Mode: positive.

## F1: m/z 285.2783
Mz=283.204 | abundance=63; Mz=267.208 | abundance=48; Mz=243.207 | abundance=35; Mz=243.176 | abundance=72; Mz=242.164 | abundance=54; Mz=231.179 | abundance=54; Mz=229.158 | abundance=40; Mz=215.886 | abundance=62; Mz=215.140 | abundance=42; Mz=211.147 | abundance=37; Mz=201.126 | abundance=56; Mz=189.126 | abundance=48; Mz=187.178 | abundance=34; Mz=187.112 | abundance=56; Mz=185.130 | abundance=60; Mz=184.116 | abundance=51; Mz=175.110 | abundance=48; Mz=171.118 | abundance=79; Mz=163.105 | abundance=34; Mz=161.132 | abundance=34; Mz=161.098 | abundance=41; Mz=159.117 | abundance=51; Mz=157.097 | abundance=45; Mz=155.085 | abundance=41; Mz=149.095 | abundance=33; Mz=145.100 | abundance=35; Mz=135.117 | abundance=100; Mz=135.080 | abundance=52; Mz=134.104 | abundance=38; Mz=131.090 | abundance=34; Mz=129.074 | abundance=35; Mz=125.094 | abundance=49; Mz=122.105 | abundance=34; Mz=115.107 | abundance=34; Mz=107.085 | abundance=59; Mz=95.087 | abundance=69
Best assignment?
Tentative composition C18H37O2+. Much of the strong signal is not assigned to this ion. RT 888 s.

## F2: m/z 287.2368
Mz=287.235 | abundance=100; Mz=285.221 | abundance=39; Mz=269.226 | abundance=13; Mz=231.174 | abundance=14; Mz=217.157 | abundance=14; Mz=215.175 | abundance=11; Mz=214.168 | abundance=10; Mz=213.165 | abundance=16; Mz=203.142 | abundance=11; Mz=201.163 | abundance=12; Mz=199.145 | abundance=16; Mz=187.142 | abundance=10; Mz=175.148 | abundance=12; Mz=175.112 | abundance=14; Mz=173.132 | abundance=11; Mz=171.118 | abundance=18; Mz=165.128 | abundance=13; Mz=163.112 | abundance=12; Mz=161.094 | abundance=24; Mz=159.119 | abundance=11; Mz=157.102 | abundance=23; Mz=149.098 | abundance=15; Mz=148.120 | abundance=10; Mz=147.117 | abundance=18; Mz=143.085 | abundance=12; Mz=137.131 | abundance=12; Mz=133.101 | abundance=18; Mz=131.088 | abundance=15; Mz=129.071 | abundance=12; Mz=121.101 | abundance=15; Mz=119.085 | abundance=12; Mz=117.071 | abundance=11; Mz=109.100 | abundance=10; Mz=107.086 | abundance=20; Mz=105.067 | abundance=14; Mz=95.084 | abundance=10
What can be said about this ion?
Composition C20H31O+; not identified further. RT 894 s.
Candidates for C20H30O [M+H]+, with the chance of each: C=CC1(C)CCC2=C(CC(=O)C3C(C)(C)CCCC23C)C1, p=0.15; C=CC1(C)C=C2C(=O)CC3C(C)(C)CCCC3(C)C2CC1, p=0.03; none of these, p=0.82
Peak formulas, by exact mass: 95.084 C7H11+; 107.086 C8H11+; 109.100 C8H13+; 117.071 C9H9+; 119.085 C9H11+; 121.101 C9H13+; 129.071 C10H9+; 133.101 C10H13+; 137.131 C10H17+; 143.085 C11H11+; 147.117 C11H15+; 157.102 C12H13+; 159.119 C12H15+; 161.094 C11H13O+; 163.112 C11H15O+; 165.128 C11H17O+; 171.118 C13H15+; 173.132 C13H17+; 175.112 C12H15O+; 175.148 C13H19+; 201.163 C15H21+ loss of C5H10O; 203.142 C14H19O+ loss of C6H12; 213.165 C16H21+ loss of C4H10O; 217.157 C15H21O+ loss of C5H10; 231.174 C16H23O+ loss of C4H8; 269.226 C20H29+ loss of H2O; 287.235 precursor

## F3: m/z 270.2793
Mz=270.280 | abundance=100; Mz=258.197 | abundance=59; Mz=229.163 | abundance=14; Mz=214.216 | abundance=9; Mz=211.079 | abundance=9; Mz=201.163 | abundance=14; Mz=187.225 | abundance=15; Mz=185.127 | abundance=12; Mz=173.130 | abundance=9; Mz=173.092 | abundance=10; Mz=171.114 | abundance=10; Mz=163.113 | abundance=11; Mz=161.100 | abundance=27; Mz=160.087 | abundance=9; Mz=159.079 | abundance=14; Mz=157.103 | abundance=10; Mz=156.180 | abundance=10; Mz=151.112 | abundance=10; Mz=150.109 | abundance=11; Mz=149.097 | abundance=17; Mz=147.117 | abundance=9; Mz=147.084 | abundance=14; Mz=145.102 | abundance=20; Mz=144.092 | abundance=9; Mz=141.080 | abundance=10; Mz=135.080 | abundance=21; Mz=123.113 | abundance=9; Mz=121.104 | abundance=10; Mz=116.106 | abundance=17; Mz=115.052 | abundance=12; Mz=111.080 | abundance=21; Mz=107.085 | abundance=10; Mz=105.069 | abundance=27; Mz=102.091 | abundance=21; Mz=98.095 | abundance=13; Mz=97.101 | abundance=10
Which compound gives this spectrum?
Mass differences fit C4H8 to 214.216. Small ions: 98.095 C6H12N+, 97.101 C7H13+. RT 899 s.

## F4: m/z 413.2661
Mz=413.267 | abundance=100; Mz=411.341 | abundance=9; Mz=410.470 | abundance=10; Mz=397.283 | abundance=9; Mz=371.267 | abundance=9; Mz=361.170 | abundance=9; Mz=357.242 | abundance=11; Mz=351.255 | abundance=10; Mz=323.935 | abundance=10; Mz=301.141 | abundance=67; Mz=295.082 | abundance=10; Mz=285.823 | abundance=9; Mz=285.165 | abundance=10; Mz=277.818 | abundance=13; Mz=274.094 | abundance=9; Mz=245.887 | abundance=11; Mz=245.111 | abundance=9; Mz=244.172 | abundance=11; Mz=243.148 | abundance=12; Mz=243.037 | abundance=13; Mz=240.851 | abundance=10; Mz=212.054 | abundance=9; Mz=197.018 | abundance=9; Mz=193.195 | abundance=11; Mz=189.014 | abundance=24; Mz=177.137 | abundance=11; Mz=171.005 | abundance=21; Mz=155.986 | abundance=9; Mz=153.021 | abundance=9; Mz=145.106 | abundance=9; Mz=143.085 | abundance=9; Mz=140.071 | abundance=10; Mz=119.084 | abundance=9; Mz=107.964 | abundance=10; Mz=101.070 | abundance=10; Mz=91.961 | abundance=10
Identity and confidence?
Tentative composition C24H38NaO4+. RT 904 s.

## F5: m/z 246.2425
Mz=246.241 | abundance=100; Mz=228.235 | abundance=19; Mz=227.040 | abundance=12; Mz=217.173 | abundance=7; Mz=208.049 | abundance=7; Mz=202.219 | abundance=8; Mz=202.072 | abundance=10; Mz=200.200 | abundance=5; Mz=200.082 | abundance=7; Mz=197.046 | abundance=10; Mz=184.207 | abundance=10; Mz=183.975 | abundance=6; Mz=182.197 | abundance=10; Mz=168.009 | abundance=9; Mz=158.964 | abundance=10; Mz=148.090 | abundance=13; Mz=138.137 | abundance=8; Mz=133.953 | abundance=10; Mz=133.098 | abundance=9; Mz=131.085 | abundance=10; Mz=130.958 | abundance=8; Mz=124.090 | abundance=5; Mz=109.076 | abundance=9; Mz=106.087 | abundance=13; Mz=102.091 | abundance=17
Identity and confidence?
Tentative composition C14H32NO2+. RT 1067 s.

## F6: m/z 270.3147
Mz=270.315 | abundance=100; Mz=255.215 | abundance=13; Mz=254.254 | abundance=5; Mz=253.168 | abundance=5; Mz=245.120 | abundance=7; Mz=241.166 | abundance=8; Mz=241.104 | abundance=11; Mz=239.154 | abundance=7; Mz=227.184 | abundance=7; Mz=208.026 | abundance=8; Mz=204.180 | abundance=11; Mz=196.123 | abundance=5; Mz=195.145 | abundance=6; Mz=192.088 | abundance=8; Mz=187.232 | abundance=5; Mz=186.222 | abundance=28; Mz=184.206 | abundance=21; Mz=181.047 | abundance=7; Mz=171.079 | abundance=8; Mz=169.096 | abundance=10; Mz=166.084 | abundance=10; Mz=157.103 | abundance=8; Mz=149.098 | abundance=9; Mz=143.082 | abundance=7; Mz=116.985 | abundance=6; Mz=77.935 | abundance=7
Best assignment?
Tentative composition C18H40N+. RT 1093 s.

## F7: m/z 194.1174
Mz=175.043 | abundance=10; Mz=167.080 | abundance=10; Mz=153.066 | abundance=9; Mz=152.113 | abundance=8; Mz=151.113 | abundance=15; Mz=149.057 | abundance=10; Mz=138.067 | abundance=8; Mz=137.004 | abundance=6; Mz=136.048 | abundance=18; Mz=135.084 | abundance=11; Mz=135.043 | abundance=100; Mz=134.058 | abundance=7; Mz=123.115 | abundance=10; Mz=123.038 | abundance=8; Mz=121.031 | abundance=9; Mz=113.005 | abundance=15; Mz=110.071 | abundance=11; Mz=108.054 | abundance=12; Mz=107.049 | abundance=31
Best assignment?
Tentative composition C11H16NO2+. RT 1096 s.
Peak formulas, by exact mass: 107.049 C7H7O+ loss of C4H9NO; 123.115 C9H15+ loss of C2HNO2; 134.058 C8H8NO+ loss of C3H8O; 135.043 C8H7O2+ loss of C3H9N; 151.113 C10H15O+ loss of HNCO

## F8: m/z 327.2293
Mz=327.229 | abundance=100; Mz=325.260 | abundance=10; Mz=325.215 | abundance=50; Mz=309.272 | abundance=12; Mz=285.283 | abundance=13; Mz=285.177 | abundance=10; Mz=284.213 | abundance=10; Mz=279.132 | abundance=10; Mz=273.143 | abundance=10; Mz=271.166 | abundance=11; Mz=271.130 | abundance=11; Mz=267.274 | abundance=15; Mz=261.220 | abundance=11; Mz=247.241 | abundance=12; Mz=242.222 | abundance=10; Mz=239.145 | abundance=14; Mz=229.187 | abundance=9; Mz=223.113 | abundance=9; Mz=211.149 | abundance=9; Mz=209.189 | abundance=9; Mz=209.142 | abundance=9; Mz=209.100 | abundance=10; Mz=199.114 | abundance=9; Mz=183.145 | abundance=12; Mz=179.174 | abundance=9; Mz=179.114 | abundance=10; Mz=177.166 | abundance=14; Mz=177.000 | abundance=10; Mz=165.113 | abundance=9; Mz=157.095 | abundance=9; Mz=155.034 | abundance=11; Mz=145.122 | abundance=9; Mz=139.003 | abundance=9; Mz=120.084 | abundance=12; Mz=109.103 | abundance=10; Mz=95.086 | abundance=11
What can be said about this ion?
Tentative composition C20H32NaO2+. This ion alone may not settle the call. RT 1113 s.

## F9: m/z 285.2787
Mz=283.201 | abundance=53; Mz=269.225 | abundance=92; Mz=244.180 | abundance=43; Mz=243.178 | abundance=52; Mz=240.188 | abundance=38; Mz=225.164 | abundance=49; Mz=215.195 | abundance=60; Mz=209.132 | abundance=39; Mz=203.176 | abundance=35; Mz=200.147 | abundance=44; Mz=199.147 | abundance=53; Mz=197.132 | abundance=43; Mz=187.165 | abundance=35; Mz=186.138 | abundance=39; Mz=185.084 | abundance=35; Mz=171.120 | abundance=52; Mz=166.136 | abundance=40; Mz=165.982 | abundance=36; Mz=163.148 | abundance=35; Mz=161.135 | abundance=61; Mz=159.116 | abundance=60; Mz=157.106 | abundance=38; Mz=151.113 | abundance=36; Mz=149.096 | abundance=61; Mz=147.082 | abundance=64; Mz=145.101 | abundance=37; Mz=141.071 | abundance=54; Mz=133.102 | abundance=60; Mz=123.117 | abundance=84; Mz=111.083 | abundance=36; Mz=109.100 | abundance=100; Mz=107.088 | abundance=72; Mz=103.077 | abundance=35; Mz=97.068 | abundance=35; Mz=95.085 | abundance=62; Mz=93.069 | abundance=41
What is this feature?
Tentative composition C18H37O2+. Much of the strong signal is not assigned to this ion. RT 1125 s.

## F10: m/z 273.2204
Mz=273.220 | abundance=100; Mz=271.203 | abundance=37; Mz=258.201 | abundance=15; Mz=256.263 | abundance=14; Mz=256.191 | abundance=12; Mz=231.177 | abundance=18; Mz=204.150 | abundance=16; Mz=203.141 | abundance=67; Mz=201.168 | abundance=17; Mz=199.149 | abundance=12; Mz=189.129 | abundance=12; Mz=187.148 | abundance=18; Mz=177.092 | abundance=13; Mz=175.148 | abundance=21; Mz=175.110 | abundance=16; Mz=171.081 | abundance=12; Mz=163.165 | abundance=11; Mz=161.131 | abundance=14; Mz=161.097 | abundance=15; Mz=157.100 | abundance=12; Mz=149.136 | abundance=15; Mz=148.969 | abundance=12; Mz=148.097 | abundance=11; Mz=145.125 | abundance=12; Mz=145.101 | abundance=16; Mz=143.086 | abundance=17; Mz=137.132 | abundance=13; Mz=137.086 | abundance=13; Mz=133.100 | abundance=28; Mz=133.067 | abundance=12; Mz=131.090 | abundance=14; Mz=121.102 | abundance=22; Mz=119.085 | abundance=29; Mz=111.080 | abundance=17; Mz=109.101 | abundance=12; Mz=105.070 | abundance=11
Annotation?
Likely formula C19H28O ([M+H]+, ion C19H29O+). RT 1129 s.
Candidates for C19H28O [M+H]+, with the chance of each: CC(C=CC1=C(C)CCCC1(C)C)=CC=CC=CCO, p=0.05; CC(C=CC1=C(C)CCCC1(C)C)=CC=CC(C)C=O, p=0.05; none of these, p=0.90
Peak formulas, by exact mass: 105.070 C8H9+; 109.101 C8H13+; 111.080 C7H11O+; 119.085 C9H11+; 121.102 C9H13+; 133.067 C9H9O+; 133.100 C10H13+; 137.132 C10H17+; 143.086 C11H11+; 145.101 C11H13+; 157.100 C12H13+; 161.097 C11H13O+; 161.131 C12H17+; 175.110 C12H15O+ loss of C7H14; 175.148 C13H19+ loss of C6H10O; 187.148 C14H19+ loss of C5H10O; 189.129 C13H17O+ loss of C6H12; 199.149 C15H19+ loss of C4H10O; 203.141 C14H19O+ loss of C5H10; 231.177 C16H23O+ loss of C3H6; 273.220 precursor

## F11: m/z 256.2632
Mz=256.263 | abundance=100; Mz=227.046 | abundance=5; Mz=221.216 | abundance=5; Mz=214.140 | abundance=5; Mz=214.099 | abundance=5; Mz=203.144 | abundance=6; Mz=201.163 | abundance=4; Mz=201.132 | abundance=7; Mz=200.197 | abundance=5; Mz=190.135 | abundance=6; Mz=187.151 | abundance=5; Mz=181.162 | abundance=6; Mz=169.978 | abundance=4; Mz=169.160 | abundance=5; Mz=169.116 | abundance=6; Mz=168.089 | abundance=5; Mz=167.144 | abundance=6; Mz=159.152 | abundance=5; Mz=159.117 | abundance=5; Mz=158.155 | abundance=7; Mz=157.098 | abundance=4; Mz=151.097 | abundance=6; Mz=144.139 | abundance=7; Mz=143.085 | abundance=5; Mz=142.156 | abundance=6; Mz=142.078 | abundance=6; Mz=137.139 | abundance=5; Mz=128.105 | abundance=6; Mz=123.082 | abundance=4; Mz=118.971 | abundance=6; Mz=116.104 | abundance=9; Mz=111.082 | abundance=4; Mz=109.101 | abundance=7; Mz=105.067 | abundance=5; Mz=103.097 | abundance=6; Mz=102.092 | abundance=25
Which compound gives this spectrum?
Tentative composition C16H34NO+. RT 1133 s.

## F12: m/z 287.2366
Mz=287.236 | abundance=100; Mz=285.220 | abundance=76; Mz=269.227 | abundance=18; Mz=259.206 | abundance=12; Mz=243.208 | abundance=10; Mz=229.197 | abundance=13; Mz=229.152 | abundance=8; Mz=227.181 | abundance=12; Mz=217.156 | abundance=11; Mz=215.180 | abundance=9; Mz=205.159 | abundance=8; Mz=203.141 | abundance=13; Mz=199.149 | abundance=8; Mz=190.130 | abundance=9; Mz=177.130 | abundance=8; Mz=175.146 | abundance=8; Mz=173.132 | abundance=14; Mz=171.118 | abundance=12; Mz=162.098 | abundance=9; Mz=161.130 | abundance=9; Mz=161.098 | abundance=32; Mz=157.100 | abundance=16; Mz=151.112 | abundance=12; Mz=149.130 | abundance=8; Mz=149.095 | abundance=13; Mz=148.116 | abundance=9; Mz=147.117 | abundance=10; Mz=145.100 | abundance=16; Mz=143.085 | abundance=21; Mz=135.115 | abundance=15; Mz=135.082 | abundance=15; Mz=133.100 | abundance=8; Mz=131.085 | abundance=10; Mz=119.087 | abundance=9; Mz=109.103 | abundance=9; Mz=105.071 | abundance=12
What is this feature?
Composition C20H31O+; not identified further. RT 1133 s.
Peak formulas, by exact mass: 105.071 C8H9+; 119.087 C9H11+; 131.085 C10H11+; 133.100 C10H13+; 135.082 C9H11O+; 143.085 C11H11+; 145.100 C11H13+; 147.117 C11H15+; 149.095 C10H13O+; 151.112 C10H15O+; 157.100 C12H13+; 161.098 C11H13O+; 171.118 C13H15+; 173.132 C13H17+; 177.130 C12H17O+; 199.149 C15H19+ loss of C5H12O; 203.141 C14H19O+ loss of C6H12; 205.159 C14H21O+ loss of C6H10; 215.180 C16H23+ loss of C4H8O; 227.181 C17H23+ loss of C3H8O; 229.197 C17H25+ loss of C3H6O; 259.206 C18H27O+ loss of C2H4; 269.227 C20H29+ loss of H2O; 287.236 precursor

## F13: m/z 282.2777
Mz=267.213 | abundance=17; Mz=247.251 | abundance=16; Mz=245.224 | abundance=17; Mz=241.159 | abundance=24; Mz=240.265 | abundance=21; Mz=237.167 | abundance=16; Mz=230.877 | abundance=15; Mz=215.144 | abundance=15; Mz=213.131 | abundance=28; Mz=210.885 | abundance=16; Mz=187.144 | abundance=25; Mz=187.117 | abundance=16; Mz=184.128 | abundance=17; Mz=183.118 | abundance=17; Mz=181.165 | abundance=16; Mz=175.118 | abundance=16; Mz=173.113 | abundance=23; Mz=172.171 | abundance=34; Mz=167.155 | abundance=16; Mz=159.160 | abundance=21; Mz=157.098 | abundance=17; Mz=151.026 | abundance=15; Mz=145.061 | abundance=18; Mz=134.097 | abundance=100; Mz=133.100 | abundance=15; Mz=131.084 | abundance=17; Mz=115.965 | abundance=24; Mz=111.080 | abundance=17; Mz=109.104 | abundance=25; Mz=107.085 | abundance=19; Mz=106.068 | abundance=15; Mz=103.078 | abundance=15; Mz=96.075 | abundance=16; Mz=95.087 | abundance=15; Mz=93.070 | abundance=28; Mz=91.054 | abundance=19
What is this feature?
Tentative composition C18H36NO+. A better scan would help confirm this. Much of the strong signal is not assigned to this ion. RT 1138 s.

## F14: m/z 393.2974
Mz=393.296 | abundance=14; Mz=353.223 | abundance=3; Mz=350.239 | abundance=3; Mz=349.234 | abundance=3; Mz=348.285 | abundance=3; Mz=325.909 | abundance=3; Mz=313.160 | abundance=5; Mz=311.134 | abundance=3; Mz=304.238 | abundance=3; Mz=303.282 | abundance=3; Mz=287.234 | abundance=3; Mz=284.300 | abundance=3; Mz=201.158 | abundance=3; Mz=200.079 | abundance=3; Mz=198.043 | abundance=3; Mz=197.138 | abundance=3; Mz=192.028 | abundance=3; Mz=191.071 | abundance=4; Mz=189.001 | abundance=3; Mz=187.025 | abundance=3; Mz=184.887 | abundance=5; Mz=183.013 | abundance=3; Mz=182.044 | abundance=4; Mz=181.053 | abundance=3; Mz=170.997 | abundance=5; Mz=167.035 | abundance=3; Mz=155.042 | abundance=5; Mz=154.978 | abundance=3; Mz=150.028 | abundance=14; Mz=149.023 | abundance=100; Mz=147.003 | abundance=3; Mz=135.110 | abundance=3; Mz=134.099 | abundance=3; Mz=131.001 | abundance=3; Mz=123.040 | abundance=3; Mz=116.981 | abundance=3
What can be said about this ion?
Tentative composition C22H42NaO4+. A better scan would help confirm this. RT 1141 s.

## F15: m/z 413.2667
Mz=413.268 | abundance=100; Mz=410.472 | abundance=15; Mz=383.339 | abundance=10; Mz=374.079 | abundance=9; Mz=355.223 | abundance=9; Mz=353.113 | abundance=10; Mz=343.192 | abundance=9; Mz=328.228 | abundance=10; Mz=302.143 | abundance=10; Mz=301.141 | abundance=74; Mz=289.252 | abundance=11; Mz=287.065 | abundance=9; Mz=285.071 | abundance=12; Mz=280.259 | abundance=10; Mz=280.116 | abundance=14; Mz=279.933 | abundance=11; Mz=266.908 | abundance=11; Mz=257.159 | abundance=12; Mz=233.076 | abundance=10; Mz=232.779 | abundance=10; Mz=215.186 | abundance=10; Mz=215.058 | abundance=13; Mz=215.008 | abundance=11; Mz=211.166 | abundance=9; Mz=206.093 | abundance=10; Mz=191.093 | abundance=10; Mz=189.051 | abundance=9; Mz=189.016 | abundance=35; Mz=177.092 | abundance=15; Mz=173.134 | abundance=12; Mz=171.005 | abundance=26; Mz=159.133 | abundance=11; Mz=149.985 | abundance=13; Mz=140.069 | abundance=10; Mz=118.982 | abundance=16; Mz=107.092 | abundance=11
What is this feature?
Tentative composition C24H38NaO4+. RT 1142 s.

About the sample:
MS platform: maXis
Run type: blank
Dataset: Cave Bacteria Metabolic Profiling
